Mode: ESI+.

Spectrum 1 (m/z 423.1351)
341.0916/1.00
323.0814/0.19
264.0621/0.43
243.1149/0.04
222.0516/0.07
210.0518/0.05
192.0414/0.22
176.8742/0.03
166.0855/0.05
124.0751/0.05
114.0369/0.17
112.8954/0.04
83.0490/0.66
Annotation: Low-mass fragments fit 124.0751 C7H10NO+, 83.0490 C5H7O+. Retention time: 0.6 min.

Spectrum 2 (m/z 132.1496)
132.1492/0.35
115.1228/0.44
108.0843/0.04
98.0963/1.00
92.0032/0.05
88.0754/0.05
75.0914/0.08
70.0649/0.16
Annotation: Bis(3-aminopropyl)amine, NCCCNCCCN; C6H17N3, [M+H]+. No standard was run. Much of the strong signal is not assigned to this ion. Retention time: 0.7 min.

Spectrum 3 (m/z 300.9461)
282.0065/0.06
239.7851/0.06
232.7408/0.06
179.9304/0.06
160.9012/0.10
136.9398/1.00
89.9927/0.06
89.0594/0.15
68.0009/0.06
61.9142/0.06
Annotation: Reads as salt cluster ion (C6H9O6Na2K2+). This scan alone may not settle the call. Retention time: 0.7 min.

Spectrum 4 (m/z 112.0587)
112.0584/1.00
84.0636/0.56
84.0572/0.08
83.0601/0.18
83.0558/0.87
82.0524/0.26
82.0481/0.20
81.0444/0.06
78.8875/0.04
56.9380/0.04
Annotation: The ion is C5H7N2O+. What was isolated is the M+1 isotope of that ion. Retention time: 0.9 min.

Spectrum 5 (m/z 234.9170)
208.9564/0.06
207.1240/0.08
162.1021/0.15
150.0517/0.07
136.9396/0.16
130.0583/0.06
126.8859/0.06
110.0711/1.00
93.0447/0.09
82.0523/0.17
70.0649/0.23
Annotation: Precursor loses H3PO4 to 136.9396. Retention time: 0.9 min.

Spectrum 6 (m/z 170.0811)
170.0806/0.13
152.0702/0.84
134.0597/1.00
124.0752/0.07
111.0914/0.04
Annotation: Likely pyridoxine, Cc1ncc(CO)c(CO)c1O or a close isomer (C8H11NO3, [M+H]+). Class: Pyridines and derivatives. Retention time: 0.9 min.
Candidates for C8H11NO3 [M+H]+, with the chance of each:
- pyridoxine, Cc1ncc(CO)c(CO)c1O (0.45)
- other (0.55)
Annotated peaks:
- 170.0806 = C8H12NO3+ (precursor)
- 152.0702 = C8H10NO2+
- 134.0597 = C8H8NO+
- 124.0752 = C7H10NO+

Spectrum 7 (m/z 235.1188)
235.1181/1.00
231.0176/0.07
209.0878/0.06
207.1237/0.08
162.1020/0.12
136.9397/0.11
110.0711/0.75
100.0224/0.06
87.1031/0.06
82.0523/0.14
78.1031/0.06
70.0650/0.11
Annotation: Likely Cyclo(his-pro), O=C1C(Cc2cnc[nH]2)N=C(O)C2CCCN12 (C11H14N4O2, [M+H]+). Class: Carboxylic acids and derivatives. Retention time: 0.9 min.
Candidates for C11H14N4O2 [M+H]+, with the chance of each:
- Cyclo(his-pro), O=C1C(Cc2cnc[nH]2)N=C(O)C2CCCN12 (0.83)
- other (0.17)
Annotated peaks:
- 235.1181 = C11H15N4O2+ (precursor)
- 207.1237 = C10H15N4O+
- 162.1020 = C9H12N3+
- 110.0711 = C5H8N3+ histidine immonium
- 70.0650 = C4H8N+ pyrrolinium (proline/pyrrolidine immonium)

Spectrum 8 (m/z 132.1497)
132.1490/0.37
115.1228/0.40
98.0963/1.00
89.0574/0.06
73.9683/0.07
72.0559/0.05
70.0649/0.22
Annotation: Likely Bis(3-aminopropyl)amine, NCCCNCCCN (C6H17N3, [M+H]+). Much of the strong signal is not assigned to this ion. Retention time: 1.4 min.

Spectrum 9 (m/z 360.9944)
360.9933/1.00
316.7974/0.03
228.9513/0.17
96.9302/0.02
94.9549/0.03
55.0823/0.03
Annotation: Likely inorganic or metal-containing ion. Retention time: 1.5 min.

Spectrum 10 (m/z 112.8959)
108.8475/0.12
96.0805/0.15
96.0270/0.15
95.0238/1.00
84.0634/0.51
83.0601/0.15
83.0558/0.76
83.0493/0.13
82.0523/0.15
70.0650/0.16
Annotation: No annotation. Retention time: 1.6 min.

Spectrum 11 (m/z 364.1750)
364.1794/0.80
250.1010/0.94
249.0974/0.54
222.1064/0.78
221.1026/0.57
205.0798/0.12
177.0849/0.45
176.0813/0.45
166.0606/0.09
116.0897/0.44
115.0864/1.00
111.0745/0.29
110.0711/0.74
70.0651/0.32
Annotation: Low-mass fragments fit 115.0864 C5H11N2O+, 110.0711 C5H8N3+, 70.0651 C4H8N+. Commonly read as 110.0711 (histidine immonium), 70.0651 (proline immonium), though other structures fit. Retention time: 1.6 min.

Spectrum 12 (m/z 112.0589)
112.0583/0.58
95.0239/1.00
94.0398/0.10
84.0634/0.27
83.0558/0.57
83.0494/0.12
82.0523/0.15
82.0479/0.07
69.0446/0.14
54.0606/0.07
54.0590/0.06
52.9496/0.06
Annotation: [M+H]+ of C5H6N2O; best candidate, uncertain: Imidazole-4-acetaldehyde, O=CCc1c[nH]cn1. What was isolated is the M+1 isotope of that ion. Retention time: 1.8 min.

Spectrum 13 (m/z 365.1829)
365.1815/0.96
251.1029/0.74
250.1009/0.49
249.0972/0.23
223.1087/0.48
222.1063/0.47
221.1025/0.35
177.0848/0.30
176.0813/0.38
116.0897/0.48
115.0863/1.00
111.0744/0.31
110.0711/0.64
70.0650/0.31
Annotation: Low-mass fragments fit 115.0863 C5H11N2O+, 110.0711 C5H8N3+, 70.0650 C4H8N+. Commonly read as 110.0711 (histidine immonium), 70.0650 (proline immonium), though other structures fit. Ranked ion formulas (unconfirmed): C17H25N4O5+, score 0.08. Retention time: 1.8 min.

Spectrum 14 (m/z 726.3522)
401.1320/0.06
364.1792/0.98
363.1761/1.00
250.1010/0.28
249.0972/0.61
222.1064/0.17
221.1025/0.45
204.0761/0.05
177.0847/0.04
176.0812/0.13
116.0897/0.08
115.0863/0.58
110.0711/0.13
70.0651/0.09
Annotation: The ion is C32H45N12O8+. What was isolated is the M+1 isotope of that ion. Retention time: 1.8 min.

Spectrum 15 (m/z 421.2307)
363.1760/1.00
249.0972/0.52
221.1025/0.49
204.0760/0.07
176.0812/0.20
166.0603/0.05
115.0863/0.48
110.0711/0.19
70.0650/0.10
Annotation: Low-mass fragments fit 166.0603 C7H8N3O2+, 115.0863 C5H11N2O+, 110.0711 C5H8N3+, 70.0650 C4H8N+. Commonly read as 110.0711 (histidine immonium), though other structures fit. Retention time: 1.9 min.

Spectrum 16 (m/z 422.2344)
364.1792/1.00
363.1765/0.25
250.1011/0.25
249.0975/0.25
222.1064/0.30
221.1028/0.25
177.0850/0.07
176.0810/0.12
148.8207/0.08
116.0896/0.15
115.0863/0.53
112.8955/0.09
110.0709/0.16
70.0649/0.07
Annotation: Low-mass fragments fit 115.0863 C5H11N2O+, 110.0709 C5H8N3+, 70.0649 C4H8N+. Commonly read as 110.0709 (histidine immonium), though other structures fit. Retention time: 1.9 min.

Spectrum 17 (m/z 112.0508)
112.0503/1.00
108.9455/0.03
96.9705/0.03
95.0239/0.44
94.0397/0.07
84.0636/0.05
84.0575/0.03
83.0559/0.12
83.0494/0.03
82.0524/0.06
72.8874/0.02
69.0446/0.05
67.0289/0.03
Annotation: Tentatively Cytosine, N=c1ccnc(O)[nH]1 or a related isomer (C4H5N3O, [M+H]+). Class: Diazines. Retention time: 2.0 min.
Candidates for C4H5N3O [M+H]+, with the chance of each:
- Cytosine, N=c1ccnc(O)[nH]1 (0.49)
- other (0.51)
Annotated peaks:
- 112.0503 = C4H6N3O+ (precursor)
- 95.0239 = C4H3N2O+
- 94.0397 = C4H4N3+
- 69.0446 = C3H5N2+
- 67.0289 = C3H3N2+

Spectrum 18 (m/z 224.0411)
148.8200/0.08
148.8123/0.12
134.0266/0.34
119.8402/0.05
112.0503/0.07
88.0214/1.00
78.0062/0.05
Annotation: Ion C7H14NO3S2+, likely [M+H]+ of C7H13NO3S2; structure open. Class: Carboxylic acids and derivatives. Retention time: 2.1 min.
Annotated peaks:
- 134.0266 = C4H8NO2S+
- 88.0214 = C3H6NS+

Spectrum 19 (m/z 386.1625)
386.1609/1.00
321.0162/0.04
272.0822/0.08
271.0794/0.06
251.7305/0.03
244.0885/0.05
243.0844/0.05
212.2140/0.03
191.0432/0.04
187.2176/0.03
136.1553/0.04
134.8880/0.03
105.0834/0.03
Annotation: The ion is C16H22N6NaO4+. What was isolated is the M+1 isotope of that ion. Retention time: 2.3 min.

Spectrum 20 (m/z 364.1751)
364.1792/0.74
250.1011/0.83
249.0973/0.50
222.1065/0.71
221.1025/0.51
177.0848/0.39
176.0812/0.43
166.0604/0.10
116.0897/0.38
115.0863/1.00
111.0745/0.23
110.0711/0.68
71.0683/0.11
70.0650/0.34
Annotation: Low-mass fragments fit 115.0863 C5H11N2O+, 110.0711 C5H8N3+, 70.0650 C4H8N+. Commonly read as 110.0711 (histidine immonium), 70.0650 (proline immonium), though other structures fit. Retention time: 2.3 min.

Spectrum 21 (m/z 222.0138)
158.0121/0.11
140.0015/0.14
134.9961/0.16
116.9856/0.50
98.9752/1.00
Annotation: Reads as calcium adduct ion (CaC8H10N2OS+). Retention time: 2.5 min.

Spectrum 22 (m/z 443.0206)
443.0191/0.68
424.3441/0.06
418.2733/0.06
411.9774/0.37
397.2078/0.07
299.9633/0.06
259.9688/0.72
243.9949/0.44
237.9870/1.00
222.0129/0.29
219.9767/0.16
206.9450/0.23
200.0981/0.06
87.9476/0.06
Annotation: Likely inorganic or metal-containing ion. Retention time: 2.6 min.

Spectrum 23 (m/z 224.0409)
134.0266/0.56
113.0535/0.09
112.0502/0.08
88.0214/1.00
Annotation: Ion C7H14NO3S2+, likely [M+H]+ of C7H13NO3S2; structure open. Class: Carboxylic acids and derivatives. Retention time: 2.6 min.
Annotated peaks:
- 134.0266 = C4H8NO2S+
- 88.0214 = C3H6NS+

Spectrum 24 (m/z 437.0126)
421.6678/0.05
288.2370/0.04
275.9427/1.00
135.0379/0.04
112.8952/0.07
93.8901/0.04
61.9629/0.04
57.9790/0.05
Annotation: Likely inorganic or metal-containing ion. Retention time: 2.7 min.

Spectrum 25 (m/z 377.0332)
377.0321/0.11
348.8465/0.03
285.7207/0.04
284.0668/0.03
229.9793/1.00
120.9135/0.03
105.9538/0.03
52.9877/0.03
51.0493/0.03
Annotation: Likely inorganic or metal-containing ion. Retention time: 3.0 min.

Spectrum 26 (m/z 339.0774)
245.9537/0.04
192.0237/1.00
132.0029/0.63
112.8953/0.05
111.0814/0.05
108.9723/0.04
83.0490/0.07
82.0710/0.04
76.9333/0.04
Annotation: Low-mass fragments fit 83.0490 C5H7O+. Ranked ion formulas (unconfirmed): C16H14F3N2OS+, score 0.08. Retention time: 3.0 min.

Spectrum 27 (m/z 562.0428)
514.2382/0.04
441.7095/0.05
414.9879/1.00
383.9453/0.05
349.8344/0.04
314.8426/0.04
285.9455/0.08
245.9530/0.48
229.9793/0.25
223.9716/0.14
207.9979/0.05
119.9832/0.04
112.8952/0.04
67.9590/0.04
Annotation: Likely inorganic or metal-containing ion. Retention time: 3.1 min.

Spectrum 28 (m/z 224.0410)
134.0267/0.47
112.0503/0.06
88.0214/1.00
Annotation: Ion C7H14NO3S2+, likely [M+H]+ of C7H13NO3S2; structure open. Class: Carboxylic acids and derivatives. Retention time: 3.1 min.
Annotated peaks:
- 134.0267 = C4H8NO2S+
- 88.0214 = C3H6NS+

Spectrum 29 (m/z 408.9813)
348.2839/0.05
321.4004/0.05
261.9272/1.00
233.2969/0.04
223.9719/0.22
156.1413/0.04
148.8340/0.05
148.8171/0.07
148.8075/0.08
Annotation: Likely inorganic or metal-containing ion. Retention time: 3.1 min.

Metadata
MS platform: Thermo Fusion
Material: metabolite standards
Method: positive ion mode
Run type: standard
Study: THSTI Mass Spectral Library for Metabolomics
Keywords: metabolomics, standards
